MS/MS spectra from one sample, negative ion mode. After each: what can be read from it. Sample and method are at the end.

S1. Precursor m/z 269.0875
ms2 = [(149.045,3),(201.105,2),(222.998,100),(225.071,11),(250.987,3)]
Ion formula probably C9H17O9-. This ion alone may not settle the call. Some main peaks are unassigned, so the spectrum may be mixed. Observed at 540 s. Collision energy 35.

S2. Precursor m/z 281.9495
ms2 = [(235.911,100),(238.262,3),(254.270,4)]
Ion formula probably C9H7Cl3NO3-. Some main peaks are unassigned, so the spectrum may be mixed. Observed at 534 s. Collision energy 35.

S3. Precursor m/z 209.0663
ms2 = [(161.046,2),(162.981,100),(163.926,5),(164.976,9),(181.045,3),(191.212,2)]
Ion formula probably C7H13O7-. Some main peaks are unassigned, so the spectrum may be mixed. Observed at 538 s. Collision energy 35.

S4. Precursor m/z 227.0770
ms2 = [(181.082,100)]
Ion formula probably C7H15O8-. A better scan would help confirm this. Some main peaks are unassigned, so the spectrum may be mixed. The spectrum may be mixed. Observed at 547 s. Collision energy 35.

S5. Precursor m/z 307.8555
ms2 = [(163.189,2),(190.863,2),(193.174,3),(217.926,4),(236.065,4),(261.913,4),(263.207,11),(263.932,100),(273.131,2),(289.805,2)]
Likely inorganic or metal-containing ion. (p = 0.65). Observed at 548 s. Collision energy 35.

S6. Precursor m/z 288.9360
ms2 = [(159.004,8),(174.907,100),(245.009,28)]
Likely inorganic or metal-containing ion. A better scan would help confirm this. (p = 0.78). Observed at 554 s. Collision energy 35.

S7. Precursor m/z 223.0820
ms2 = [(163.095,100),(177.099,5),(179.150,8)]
Ion formula probably C8H15O7-. A better scan would help confirm this. Some main peaks are unassigned, so the spectrum may be mixed. Observed at 537 s. Collision energy 35.

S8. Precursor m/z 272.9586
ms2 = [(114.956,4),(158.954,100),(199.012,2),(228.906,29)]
Likely inorganic or metal-containing ion. A better scan would help confirm this. (p = 0.78). Observed at 554 s. Collision energy 35.

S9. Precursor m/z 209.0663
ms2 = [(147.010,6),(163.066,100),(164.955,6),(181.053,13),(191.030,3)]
Ion formula probably C7H13O7-. Some main peaks are unassigned, so the spectrum may be mixed. Observed at 541 s. Collision energy 35.

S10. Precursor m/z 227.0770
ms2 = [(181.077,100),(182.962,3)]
Ion formula probably C7H15O8-. Some main peaks are unassigned, so the spectrum may be mixed. Observed at 544 s. Collision energy 35.

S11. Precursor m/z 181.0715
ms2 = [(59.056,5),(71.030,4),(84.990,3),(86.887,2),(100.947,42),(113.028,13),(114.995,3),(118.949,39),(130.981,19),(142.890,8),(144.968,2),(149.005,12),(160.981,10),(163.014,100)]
Ion formula probably C6H13O6-. Some main peaks are unassigned, so the spectrum may be mixed. The spectrum may be mixed. Observed at 545 s. Collision energy 35.

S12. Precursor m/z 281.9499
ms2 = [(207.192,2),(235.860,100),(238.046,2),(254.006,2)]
Likely inorganic or metal-containing ion. (p = 0.65). Observed at 537 s. Collision energy 35.

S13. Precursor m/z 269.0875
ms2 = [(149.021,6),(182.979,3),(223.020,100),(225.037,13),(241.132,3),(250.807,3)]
Ion formula probably C9H17O9-. This ion alone may not settle the call. Some main peaks are unassigned, so the spectrum may be mixed. Observed at 547 s. Collision energy 35.

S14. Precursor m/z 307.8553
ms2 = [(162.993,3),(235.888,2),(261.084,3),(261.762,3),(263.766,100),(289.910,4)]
Likely inorganic or metal-containing ion. (p = 0.65). Observed at 545 s. Collision energy 35.

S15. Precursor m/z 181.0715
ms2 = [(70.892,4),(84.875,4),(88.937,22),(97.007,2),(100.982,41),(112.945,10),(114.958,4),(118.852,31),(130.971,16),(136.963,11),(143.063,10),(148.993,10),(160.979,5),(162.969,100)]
Ion formula probably C6H13O6-. Some main peaks are unassigned, so the spectrum may be mixed. Observed at 548 s. Collision energy 35.

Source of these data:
Listed for the study as a whole: Petroselinum crispum, blank sample
Instrument: LTQ-FT (Thermo Fisher Scientific)
Sample metadata: tissue: shoot; organism: Petroselinum crispum; treatment: cultivation shelf grown; cultivar: Paramount
Data set: LC-MS analysis of parsley
